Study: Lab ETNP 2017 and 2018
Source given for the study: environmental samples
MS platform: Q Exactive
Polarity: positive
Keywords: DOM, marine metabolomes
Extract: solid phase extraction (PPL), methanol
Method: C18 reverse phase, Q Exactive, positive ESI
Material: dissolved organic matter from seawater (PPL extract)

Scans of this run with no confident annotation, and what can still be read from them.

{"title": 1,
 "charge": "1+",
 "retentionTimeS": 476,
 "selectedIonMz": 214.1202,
 "peak_list": [[81.0699, 89, "C6H9+"], [83.0858, 74, "C6H11+"], [95.0490, 126, "C6H7O+"], [95.0854, 218, "C7H11+"], [141.0004, 263], [149.9402, 83], [158.0273, 138], [161.1320, 109, "C12H17+ loss of NNaO"], [179.1431, 70], [214.1207, 999, "precursor"]]}
Assignment: Composition C12H17NNaO+; not identified further. Class: Benzene and substituted derivatives. Another ion of the same compound would help confirm this.

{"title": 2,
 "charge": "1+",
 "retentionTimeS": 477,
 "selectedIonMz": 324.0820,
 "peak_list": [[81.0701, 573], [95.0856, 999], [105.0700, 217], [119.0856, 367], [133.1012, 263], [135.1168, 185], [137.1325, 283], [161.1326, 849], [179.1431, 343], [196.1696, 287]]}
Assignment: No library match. Tentative formulas, best first: C16H19ClNO2S+ (score 0.87, explains 87%). If right, neutral C16H18ClNO2S, [M+H]+. Assuming C16H19ClNO2S+: main product ions: 161.1326 C12H17+, 137.1325 C10H17+, 135.1168 C10H15+, 133.1012 C10H13+, 119.0856 C9H11+, 105.0700 C8H9+, 95.0856 C7H11+, 81.0701 C6H9+.

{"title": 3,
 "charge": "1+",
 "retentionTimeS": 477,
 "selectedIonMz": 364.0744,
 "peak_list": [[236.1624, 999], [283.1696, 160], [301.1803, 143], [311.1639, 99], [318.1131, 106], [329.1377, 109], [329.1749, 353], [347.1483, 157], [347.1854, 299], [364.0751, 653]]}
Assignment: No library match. Formula: undetermined.

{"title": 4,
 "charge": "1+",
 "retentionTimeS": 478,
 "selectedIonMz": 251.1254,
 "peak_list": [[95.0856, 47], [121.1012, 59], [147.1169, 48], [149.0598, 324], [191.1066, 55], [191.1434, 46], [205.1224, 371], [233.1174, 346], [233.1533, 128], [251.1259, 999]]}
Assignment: Ion C12H20NaO4+, likely [M+Na]+ of C12H20O4; structure open.

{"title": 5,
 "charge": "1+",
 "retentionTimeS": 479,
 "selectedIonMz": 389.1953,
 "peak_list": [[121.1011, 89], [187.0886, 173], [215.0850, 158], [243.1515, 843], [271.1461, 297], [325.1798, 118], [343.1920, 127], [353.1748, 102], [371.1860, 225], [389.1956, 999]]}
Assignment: Ion C22H29O6+, likely [M+H]+ of C22H28O6; structure open.

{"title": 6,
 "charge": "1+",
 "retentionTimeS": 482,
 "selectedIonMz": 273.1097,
 "peak_list": [[81.0700, 60, "C6H9+"], [95.0855, 64, "C7H11+"], [119.0856, 55, "C9H11+"], [133.1010, 55, "C10H13+"], [157.1012, 71, "C12H13+"], [171.1165, 58, "C13H15+"], [227.1432, 59], [255.1368, 82], [255.1745, 116], [273.1100, 999, "precursor"]]}
Assignment: Ion C14H18NaO4+, likely [M+Na]+ of C14H18O4; structure open.

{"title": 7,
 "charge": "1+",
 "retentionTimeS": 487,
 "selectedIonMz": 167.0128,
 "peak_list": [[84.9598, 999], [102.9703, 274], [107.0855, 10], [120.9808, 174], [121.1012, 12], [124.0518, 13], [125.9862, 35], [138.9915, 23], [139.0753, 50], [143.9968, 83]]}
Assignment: Likely inorganic or metal-containing ion.

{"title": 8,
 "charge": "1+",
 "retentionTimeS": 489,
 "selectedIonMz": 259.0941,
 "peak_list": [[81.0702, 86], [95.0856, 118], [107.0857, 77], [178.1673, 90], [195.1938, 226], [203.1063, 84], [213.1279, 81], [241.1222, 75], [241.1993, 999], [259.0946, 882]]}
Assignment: Ion C13H16NaO4+, likely [M+Na]+ of C13H16O4; structure open.
